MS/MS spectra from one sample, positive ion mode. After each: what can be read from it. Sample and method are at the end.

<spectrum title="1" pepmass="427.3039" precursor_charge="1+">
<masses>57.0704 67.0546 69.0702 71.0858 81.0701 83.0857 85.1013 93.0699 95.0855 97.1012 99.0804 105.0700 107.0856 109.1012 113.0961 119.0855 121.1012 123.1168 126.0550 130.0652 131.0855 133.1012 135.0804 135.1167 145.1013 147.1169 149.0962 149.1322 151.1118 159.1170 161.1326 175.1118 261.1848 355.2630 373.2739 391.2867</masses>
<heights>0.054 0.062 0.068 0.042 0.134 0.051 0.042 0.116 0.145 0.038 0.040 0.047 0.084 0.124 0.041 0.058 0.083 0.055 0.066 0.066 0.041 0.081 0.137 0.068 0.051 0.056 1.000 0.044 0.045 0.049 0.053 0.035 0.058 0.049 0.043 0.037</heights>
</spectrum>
By mass alone: 161.1326 C12H17+, 147.1169 C11H15+, 145.1013 C11H13+, 135.1167 C10H15+, 130.0652 C9H8N+, 123.1168 C9H15+, 119.0855 C9H11+, 109.1012 C8H13+, 107.0856 C8H11+, 95.0855 C7H11+, 93.0699 C7H9+, 83.0857 C6H11+, 81.0701 C6H9+, 69.0702 C5H9+, 67.0546 C5H7+, 57.0704 C4H9+. No confident formula. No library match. Observed at 302 s.

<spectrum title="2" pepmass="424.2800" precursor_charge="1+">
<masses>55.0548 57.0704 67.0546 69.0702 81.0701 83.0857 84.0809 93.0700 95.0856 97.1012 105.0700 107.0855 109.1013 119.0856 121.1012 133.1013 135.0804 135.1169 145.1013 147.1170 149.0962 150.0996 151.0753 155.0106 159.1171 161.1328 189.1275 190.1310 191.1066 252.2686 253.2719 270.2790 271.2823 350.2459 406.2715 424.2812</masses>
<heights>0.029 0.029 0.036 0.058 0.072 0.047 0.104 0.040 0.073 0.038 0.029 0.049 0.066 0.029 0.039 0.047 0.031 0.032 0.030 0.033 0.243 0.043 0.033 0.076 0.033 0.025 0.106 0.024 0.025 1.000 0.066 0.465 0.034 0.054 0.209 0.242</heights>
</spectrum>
Likely the lipid LPE O-15:1 (C20H42NO6P, [M+H]+). Estimated probability 0.71. Observed at 303 s.
Fragment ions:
- m/z 424.2812 C20H43NO6P+ precursor
- m/z 406.2715 C20H41NO5P+ (loss of H2O)
- m/z 350.2459 C17H37NO4P+ (loss of C3H6O2)
- m/z 270.2790 C17H36NO+
- m/z 252.2686 C17H34N+
- m/z 189.1275 C13H17O+
- m/z 155.0106 C3H8O5P+
- m/z 149.0962 C10H13O+
- m/z 109.1013 C8H13+
- m/z 107.0855 C8H11+
- m/z 95.0856 C7H11+
- m/z 84.0809 C5H10N+
- m/z 83.0857 C6H11+
- m/z 81.0701 C6H9+
- m/z 69.0702 C5H9+

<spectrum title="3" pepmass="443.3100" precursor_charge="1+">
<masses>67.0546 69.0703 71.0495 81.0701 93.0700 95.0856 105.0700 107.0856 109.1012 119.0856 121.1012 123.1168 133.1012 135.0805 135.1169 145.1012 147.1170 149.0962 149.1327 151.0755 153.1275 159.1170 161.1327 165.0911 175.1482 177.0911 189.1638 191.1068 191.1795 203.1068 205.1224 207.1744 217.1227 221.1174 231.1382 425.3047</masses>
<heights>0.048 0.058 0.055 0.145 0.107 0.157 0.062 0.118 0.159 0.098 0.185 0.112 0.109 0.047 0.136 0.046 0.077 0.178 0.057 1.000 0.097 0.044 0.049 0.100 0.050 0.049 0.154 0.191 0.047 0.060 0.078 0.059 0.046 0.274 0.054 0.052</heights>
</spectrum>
By mass alone: 149.1327 C11H17+, 147.1170 C11H15+, 135.1169 C10H15+, 123.1168 C9H15+, 119.0856 C9H11+, 109.1012 C8H13+, 107.0856 C8H11+, 105.0700 C8H9+, 95.0856 C7H11+, 93.0700 C7H9+, 81.0701 C6H9+, 71.0495 C4H7O+, 69.0703 C5H9+. Candidate ion formulas, none certain: C23H43N2O6+ (100% of fragment height). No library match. Observed at 303 s.

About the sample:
Source: Homo sapiens
Acquired on: Q Exactive
Run details: extract: ethanol-water (9:1); clinical group: healthy; material: feces; method: C18 positive ESI, Q Exactive
Dataset: Amerindians UrbanizationGradient
